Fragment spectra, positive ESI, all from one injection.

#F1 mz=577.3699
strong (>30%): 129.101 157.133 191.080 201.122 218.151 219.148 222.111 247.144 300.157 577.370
C29H49N6O6+; most likely C29H48N6O6 as [M+H]+. No structure assigned. A better scan would help confirm this. (p = 0.77). RT 4.5 min.
Annotated peaks: 157.133 C8H17N2O+; 201.122 C9H17N2O3+; 247.144 C14H19N2O2+; 577.370 C29H49N6O6+ precursor

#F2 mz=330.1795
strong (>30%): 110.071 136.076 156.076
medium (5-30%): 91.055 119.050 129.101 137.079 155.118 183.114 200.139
Low-mass fragments fit 156.076 C6H10N3O2+, 136.076 C8H10NO+. Often a marker: 136.076 (tyrosine immonium); isomers are possible. No confident formula. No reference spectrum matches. RT 4.6 min.

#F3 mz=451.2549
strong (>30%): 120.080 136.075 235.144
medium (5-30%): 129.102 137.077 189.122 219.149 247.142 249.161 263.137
C22H35N4O6+; most likely C22H34N4O6 as [M+H]+. No structure assigned. Class: Polypeptides. A better scan would help confirm this. (p = 0.90). RT 4.5 min.
Annotated peaks: 120.080 C8H10N+; 136.075 C8H10NO+; 219.149 C13H19N2O+; 235.144 C13H19N2O2+; 249.161 C14H21N2O2+

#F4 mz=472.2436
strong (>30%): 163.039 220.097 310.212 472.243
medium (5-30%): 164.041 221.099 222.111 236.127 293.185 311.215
[M+H]+ of C25H33N3O6; best candidate, uncertain: O=C(C=Cc1ccc(O)c(O)c1)NCCCNCCCCNC(=O)CCc1ccc(O)c(O)c1. Class: Phenols. (p = 0.63). RT 4.5 min.
Annotated peaks: 163.039 C9H7O3+; 220.097 C12H14NO3+; 222.111 C12H16NO3+; 236.127 C13H18NO3+; 293.185 C16H25N2O3+; 310.212 C16H28N3O3+; 472.243 C25H34N3O6+ precursor
Structure candidates for C25H33N3O6 [M+H]+, most likely first: O=C(C=Cc1ccc(O)c(O)c1)NCCCNCCCCNC(=O)CCc1ccc(O)c(O)c1, p=0.63; not listed, p=0.37

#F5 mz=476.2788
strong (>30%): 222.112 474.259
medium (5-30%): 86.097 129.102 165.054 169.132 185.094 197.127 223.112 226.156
No confident formula. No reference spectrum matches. RT 4.6 min.

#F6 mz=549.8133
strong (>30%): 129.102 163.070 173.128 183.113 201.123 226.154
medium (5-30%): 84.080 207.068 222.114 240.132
Low-mass fragments fit 84.080 C5H10N+. Often a marker: 84.080 (lysine or pipecolate immonium); isomers are possible. No confident formula. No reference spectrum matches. RT 4.5 min.

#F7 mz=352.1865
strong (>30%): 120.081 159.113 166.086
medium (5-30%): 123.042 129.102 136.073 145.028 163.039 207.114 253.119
[M+H]+ of C17H25N3O5; a weak lead is Val-Ser-Phe, CC(C)C(N)C(=O)NC(CO)C(=O)NC(Cc1ccccc1)C(=O)O or something close to it. Class: Polypeptides. (p = 0.51). RT 4.6 min.
Annotated peaks: 120.081 C8H10N+; 123.042 C5H5N3O+•; 145.028 C9H5O2+; 159.113 C7H15N2O2+; 163.039 C9H7O3+; 166.086 C9H12NO2+; 207.114 C11H15N2O2+; 253.119 C12H17N2O4+
Structure candidates for C17H25N3O5 [M+H]+, most likely first: Val-Ser-Phe, CC(C)C(N)C(=O)NC(CO)C(=O)NC(Cc1ccccc1)C(=O)O, p=0.51; Ser-Val-Phe, CC(C)C(NC(=O)C(N)CO)C(=O)NC(Cc1ccccc1)C(=O)O, p=0.06; not listed, p=0.43

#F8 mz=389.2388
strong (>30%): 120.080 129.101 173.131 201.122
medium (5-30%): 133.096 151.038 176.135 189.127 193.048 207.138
Tentative composition C17H33N4O6+. This spectrum alone may not be enough to confirm it. (p = 0.60). RT 4.6 min.
Annotated peaks: 120.080 C8H10N+; 151.038 C6H5N3O2+•; 189.127 C13H17O+; 193.048 C8H7N3O3+•; 207.138 C13H19O2+

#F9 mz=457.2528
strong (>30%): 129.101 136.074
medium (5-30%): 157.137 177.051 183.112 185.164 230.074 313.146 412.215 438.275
No confident formula. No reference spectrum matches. RT 4.4 min.

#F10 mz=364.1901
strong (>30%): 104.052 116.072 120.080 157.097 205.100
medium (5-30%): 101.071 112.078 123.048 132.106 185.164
Tentative composition C15H30N3O5S+. Class: Carboxylic acids and derivatives. (p = 0.58). RT 4.5 min.
Annotated peaks: 101.071 C4H9N2O+; 104.052 C4H10NS+; 120.080 C8H10N+; 123.048 C4H11O2S+; 157.097 C7H13N2O2+; 185.164 C10H21N2O+; 205.100 C8H17N2O2S+
Structure candidates for C15H29N3O5S [M+H]+, most likely first: Thr-Met-Ile, CCC(C)C(NC(=O)C(CCSC)NC(=O)C(N)C(C)O)C(=O)O, p=0.14; Thr-Met-Leu, CSCCC(NC(=O)C(N)C(C)O)C(=O)NC(CC(C)C)C(=O)O, p=0.08; Met-Thr-Leu, CSCCC(N)C(=O)NC(C(=O)NC(CC(C)C)C(=O)O)C(C)O, p=0.05; not listed, p=0.73

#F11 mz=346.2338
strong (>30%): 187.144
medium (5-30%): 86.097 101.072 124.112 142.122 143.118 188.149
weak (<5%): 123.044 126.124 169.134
[M+H]+ of C16H31N3O5; a weak lead is Thr-Leu-Ile, CCC(C)C(NC(=O)C(CC(C)C)NC(=O)C(N)C(C)O)C(=O)O or something close to it. Class: Polypeptides. (p = 0.51). RT 4.6 min.
Annotated peaks: 86.097 C5H12N+; 101.072 C4H9N2O+; 123.044 C7H7O2+; 124.112 C8H14N+; 142.122 C8H16NO+; 143.118 C7H15N2O+; 187.144 C9H19N2O2+
Structure candidates for C16H31N3O5 [M+H]+, most likely first: Thr-Ile-Leu, CCC(C)C(NC(=O)C(N)C(C)O)C(=O)NC(CC(C)C)C(=O)O, p=0.10; Thr-Ile-Ile, CCC(C)C(NC(=O)C(NC(=O)C(N)C(C)O)C(C)CC)C(=O)O, p=0.08; Thr-Leu-Ile, CCC(C)C(NC(=O)C(CC(C)C)NC(=O)C(N)C(C)O)C(=O)O, p=0.05; Thr-Leu-Leu, CC(C)CC(NC(=O)C(CC(C)C)NC(=O)C(N)C(C)O)C(=O)O, p=0.04; not listed, p=0.73

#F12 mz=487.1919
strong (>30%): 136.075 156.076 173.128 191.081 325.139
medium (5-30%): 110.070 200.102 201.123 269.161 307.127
C21H31N2O11+; most likely C21H30N2O11 as [M+H]+. No structure assigned. A better scan would help confirm this. (p = 0.78). RT 4.5 min.
Annotated peaks: 136.075 C8H10NO+; 173.128 C8H17N2O2+; 191.081 C10H11N2O2+; 201.123 C9H17N2O3+; 269.161 C14H23NO4+•; 307.127 C15H19N2O5+; 325.139 C15H21N2O6+

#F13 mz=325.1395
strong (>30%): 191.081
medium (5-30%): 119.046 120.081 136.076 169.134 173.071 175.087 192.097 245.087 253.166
Tentative composition C15H21N2O6+. (p = 0.53). RT 4.5 min.
Annotated peaks: 120.081 C8H10N+; 136.076 C8H10NO+; 169.134 C9H17N2O+; 173.071 C10H9N2O+; 175.087 C10H11N2O+; 191.081 C10H11N2O2+
Structure candidates for C15H20N2O6 [M+H]+, most likely first: Cc1cc2[nH]c(=O)c(=O)n(C(O)C(O)C(O)CCO)c2cc1C (in silico), p=0.11; Quinoxalinedione + 2Methyl +, Cc1cc2[nH]c(=O)c(=O)n(CC(O)C(O)C(O)CO)c2cc1C, p=0.06; not listed, p=0.83

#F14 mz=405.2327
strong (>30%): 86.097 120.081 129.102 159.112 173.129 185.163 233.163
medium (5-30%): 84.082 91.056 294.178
Tentative composition C17H33N4O7+. A better scan would help confirm this. (p = 0.54). RT 4.4 min.
Annotated peaks: 86.097 C5H12N+; 120.081 C8H10N+; 159.112 C7H15N2O2+; 173.129 C8H17N2O2+

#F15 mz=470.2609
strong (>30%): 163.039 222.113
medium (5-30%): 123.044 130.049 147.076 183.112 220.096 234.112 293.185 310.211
Low-mass fragments fit 147.076 C5H11N2O3+, 130.049 C5H8NO3+. No confident formula. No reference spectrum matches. RT 4.6 min.

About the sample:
Source: Solanum tuberosum
Mass spectrometer: maXis Impact
Study design: Metabolites of potato tubers were profiled by C18 LC-MS/MS in positive mode. Six potato types with white, red or purple flesh were compared after six processing methods (raw, baked, fried, chipped, microwaved, steamed), with three replicates each.
Flesh color: White
Treatment: Steamed
Method: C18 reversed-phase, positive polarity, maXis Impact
Material: potato tuber
Strain: Russet Burbank
Title: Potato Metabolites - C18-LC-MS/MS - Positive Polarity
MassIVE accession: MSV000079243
